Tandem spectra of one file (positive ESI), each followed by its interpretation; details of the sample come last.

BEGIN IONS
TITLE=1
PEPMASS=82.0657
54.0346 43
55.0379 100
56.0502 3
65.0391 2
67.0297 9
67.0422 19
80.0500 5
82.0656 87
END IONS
Neutral losses: C2H4 to 54.0346. Ion C5H8N+, likely [M+H]+ of C5H7N; structure open. Eluted at 630 s.

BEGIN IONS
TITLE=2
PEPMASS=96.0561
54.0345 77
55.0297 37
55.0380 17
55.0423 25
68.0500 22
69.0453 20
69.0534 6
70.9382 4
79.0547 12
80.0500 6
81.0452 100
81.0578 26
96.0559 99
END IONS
Neutral losses: HCN to 69.0453. Main product ions: 69.0453 C3H5N2+, 55.0297 C2H3N2+, 54.0345 C3H4N+. Ion formula probably C4H6N3+. Eluted at 635 s.

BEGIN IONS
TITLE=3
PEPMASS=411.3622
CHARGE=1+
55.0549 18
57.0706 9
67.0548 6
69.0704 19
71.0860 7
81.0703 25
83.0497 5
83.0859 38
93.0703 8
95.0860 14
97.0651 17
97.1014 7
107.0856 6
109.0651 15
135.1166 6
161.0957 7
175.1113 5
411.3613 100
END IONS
Fragment formulas: 83.0859 C6H11+, 81.0703 C6H9+, 69.0704 C5H9+, 55.0549 C4H7+. [M+H]+ of C29H46O; best candidate, uncertain: Stigmasta-4,22-dien-3-one, CCC(C=CC(C)C1CCC2C3CCC4=CC(=O)CCC4(C)C3CCC12C)C(C)C. Confidence 0.55. Eluted at 627 s.
Ranked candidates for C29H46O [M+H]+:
  Stigmasta-4,22-dien-3-one, CCC(C=CC(C)C1CCC2C3CCC4=CC(=O)CCC4(C)C3CCC12C)C(C)C, p=0.55
  something else, p=0.45

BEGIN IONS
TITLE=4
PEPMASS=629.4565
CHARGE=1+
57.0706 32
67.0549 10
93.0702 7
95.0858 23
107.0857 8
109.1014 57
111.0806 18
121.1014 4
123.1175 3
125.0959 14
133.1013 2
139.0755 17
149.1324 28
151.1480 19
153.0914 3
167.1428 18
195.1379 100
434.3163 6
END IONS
Candidate ion formulas, none certain: C42H61O4+ (95% of fragment height). Top candidate: [M+H]+ of C42H60O4. Assuming C42H61O4+: fragment formulas: 195.1379 C12H19O2+, 109.1014 C8H13+, 57.0706 C4H9+. Eluted at 622 s.

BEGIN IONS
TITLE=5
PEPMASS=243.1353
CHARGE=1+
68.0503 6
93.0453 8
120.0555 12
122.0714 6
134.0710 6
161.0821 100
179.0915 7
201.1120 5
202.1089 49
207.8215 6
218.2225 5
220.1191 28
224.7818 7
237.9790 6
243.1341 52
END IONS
Candidate ion formulas, none certain: C12H15N6+ (56% of fragment height). Assuming C12H15N6+: fragments: 202.1089 C10H12N5+, 161.0821 C8H9N4+, 134.0710 C7H8N3+, 122.0714 C6H8N3+, 120.0555 C6H6N3+, 93.0453 C5H5N2+. Eluted at 614 s.

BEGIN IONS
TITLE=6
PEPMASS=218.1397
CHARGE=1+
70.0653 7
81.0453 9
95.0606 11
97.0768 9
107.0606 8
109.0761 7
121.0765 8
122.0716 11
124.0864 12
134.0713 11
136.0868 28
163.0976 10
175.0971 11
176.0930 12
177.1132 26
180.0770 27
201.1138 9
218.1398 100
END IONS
Neutral losses: NH3 to 201.1138, C3H6 to 176.0930. Ion formula probably C11H16N5+. This scan alone may not settle the call. Confidence 0.88. Eluted at 628 s.

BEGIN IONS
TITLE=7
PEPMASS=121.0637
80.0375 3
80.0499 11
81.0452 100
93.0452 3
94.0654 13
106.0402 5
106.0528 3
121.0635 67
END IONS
By mass alone: 81.0452 C4H5N2+, 80.0499 C5H6N+. Eluted at 615 s.

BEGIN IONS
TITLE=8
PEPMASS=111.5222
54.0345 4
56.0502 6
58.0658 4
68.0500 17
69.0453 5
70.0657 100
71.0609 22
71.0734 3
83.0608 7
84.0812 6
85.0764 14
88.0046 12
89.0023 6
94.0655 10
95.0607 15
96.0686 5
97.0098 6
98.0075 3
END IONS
Unknown. Eluted at 622 s.

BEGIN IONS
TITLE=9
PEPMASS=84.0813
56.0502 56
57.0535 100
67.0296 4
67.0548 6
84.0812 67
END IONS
Neutral losses: C2H4 to 56.0502. By mass alone: 67.0548 C5H7+, 56.0502 C3H6N+. Eluted at 634 s.

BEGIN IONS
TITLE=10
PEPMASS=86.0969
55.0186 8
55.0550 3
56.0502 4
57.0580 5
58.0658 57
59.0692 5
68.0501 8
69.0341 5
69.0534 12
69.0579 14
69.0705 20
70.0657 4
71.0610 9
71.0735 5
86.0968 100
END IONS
Neutral losses: NH3 to 69.0705, C2H4 to 58.0658. Ion C5H12N+, likely [M+H]+ of C5H11N; structure open. Likely class: Organonitrogen compounds. Confidence 0.78. Eluted at 621 s.
Ranked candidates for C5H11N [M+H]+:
  pentan-3-imine, CCC(=N)CC, p=0.06
  pentan-2-imine, CCCC(C)=N, p=0.04
  something else, p=0.90

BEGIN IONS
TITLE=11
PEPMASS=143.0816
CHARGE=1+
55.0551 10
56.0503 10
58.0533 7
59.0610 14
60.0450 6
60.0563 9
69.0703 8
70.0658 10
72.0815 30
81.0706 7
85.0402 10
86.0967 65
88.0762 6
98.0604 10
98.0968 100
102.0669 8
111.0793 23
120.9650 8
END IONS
Fragment formulas: 72.0815 C4H10N+, 59.0610 C2H7N2+. Composition C6H11N2O2+; not identified further. Much of the strong signal is not assigned to this ion. Eluted at 619 s.

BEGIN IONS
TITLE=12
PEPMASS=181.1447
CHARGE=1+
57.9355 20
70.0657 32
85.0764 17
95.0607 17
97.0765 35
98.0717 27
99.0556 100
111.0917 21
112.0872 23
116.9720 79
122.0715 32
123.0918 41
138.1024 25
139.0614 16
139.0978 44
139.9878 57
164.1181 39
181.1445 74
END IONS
Neutral losses: NH3 to 164.1181, C3H6 to 139.0978, C3H9N to 122.0715. Ion formula probably C9H17N4+. Confidence 0.68. Eluted at 613 s.

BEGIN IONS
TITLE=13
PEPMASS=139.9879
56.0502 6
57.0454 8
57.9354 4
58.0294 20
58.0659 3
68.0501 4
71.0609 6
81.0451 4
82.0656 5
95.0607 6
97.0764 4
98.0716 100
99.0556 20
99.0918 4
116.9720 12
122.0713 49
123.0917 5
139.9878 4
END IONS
Unassigned. Eluted at 613 s.

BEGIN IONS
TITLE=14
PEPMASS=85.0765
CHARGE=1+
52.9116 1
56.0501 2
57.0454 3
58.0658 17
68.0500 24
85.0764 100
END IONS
Neutral losses: NH3 to 68.0500, HCN to 58.0658, C2H4 to 57.0454. Fragments: 68.0500 C4H6N+, 58.0658 C3H8N+. Ion C4H9N2+, likely [M+H]+ of C4H8N2; structure open. Confidence 0.71. Eluted at 626 s.
Ranked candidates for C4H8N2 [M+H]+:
  4-aminobutanenitrile, N#CCCCN, p=0.11
  2-methylpropane-1,3-diimine, CC(C=N)C=N, p=0.04
  something else, p=0.85

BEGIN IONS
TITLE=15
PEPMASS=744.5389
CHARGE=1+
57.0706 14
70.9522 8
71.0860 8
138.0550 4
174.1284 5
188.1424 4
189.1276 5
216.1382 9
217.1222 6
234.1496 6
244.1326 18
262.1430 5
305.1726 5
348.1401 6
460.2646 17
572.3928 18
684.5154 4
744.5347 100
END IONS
By mass alone: 174.1284 C12H16N+, 138.0550 C7H8NO2+, 71.0860 C5H11+, 57.0706 C4H9+. Eluted at 612 s.

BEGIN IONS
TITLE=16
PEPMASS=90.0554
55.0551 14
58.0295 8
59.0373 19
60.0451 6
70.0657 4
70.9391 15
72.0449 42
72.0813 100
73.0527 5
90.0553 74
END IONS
Neutral losses: H2O to 72.0449. Fragments: 72.0449 C3H6NO+, 60.0451 C2H6NO+, 58.0295 C2H4NO+. Ion formula probably C3H8NO2+. Eluted at 630 s.

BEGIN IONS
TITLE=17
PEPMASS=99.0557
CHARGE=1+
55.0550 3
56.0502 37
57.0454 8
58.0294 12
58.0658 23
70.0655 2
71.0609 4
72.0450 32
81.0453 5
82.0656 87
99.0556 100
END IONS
Neutral losses: HCN to 72.0450, HNCO to 56.0502. Main product ions: 72.0450 C3H6NO+, 58.0294 C2H4NO+, 56.0502 C3H6N+. Ion C4H7N2O+, likely [M+H]+ of C4H6N2O; structure open. Eluted at 631 s.

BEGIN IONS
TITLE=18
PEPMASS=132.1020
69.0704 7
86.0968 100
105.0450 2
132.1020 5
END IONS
Neutral losses: CH2O2 to 86.0968. Fragments: 86.0968 C5H12N+, 69.0704 C5H9+. Tentatively Leucine, CC(C)CC(N)C(=O)O or a related isomer (C6H13NO2, [M+H]+). Likely class: Carboxylic acids and derivatives. Confidence 0.55. Eluted at 616 s.
Ranked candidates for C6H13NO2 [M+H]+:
  Leucine, CC(C)CC(N)C(=O)O, p=0.55
  Isoleucine, CCC(C)C(N)C(=O)O, p=0.09
  something else, p=0.36

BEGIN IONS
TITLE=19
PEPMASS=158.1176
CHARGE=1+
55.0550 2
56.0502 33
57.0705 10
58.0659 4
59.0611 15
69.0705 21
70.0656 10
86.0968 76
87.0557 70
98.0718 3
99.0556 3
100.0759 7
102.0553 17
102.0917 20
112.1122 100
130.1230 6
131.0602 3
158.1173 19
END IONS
Neutral losses: CH2O2 to 112.1122, C4H8 to 102.0553. Assigned ions: 112.1122 C7H14N+, 86.0968 C5H12N+. Ion C8H16NO2+, likely [M+H]+ of C8H15NO2; structure open. Confidence 0.85. Eluted at 631 s.
Ranked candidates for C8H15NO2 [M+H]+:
  2-(ethenylamino)-4-methylpentanoic acid, C=CNC(CC(C)C)C(=O)O, p=0.13
  2-methyl-4-(2-methylpropyl)-1,3-oxazolidin-5-one, CC(C)CC1NC(C)OC1=O, p=0.04
  something else, p=0.83

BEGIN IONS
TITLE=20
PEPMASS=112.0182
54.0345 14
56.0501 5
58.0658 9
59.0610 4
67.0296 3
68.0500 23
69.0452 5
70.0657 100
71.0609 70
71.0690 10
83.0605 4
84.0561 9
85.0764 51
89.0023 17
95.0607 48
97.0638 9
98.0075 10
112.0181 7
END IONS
Not annotated. Eluted at 615 s.

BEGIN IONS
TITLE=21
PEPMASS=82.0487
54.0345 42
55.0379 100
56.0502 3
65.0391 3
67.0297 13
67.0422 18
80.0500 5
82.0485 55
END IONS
Neutral losses: HCN to 55.0379. Eluted at 623 s.

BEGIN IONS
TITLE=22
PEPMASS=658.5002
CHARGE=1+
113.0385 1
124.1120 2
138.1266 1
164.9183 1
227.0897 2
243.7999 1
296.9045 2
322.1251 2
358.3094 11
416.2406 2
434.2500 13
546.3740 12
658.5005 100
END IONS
By mass alone: 124.1120 C8H14N+, 113.0385 C9H5+. Eluted at 616 s.

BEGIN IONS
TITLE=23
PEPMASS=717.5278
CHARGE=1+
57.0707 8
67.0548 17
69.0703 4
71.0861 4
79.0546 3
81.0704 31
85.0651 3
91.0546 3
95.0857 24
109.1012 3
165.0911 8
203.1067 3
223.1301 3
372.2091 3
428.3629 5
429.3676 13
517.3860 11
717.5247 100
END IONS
Fragments: 95.0857 C7H11+, 81.0704 C6H9+, 67.0548 C5H7+. Ion formula probably C41H74NaO8+. Eluted at 618 s.

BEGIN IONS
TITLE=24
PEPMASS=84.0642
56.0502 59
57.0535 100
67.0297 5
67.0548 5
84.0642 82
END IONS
Neutral losses: HCN to 57.0535. Eluted at 627 s.

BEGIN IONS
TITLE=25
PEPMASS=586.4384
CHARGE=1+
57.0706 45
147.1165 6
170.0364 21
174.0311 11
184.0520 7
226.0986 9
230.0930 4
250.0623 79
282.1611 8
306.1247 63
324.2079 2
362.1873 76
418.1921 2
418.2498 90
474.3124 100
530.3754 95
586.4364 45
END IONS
Neutral losses: C4H8 to 530.3754. Peaks explained: 530.3754 C32H53NO3P+, 474.3124 C28H45NO3P+, 418.2498 C24H37NO3P+. Ion C36H61NO3P+, likely [M+H]+ of C36H60NO3P; structure open. Confidence 0.80. Eluted at 630 s.
Ranked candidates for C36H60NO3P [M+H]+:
  CCCCN(CCCC)P(=O)(Oc1ccc(C(C)(C)C)cc1C(C)(C)C)Oc1ccc(C(C)(C)C)cc1C(C)(C)C (in silico), p=0.11
  CC(C)(C)c1cc(C(C)(C)C)c(OP(N)(=O)Oc2c(C(C)(C)C)cc(C(C)(C)C)cc2C(C)(C)C)c(C(C)(C)C)c1 (in silico), p=0.03
  something else, p=0.86

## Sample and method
Acquired on: Q Exactive Plus
Study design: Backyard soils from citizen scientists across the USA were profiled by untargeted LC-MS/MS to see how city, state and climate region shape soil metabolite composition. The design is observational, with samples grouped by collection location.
This injection: state: MO; setting: city: Blue Springs; material: backyard soil; method: C18 reverse phase, positive mode, Q Exactive Plus; extract: methanol/dichloromethane/ethyl acetate/acetonitrile 1:1:1:1
Study: Universtiy of Oklahoma USA soils 2019
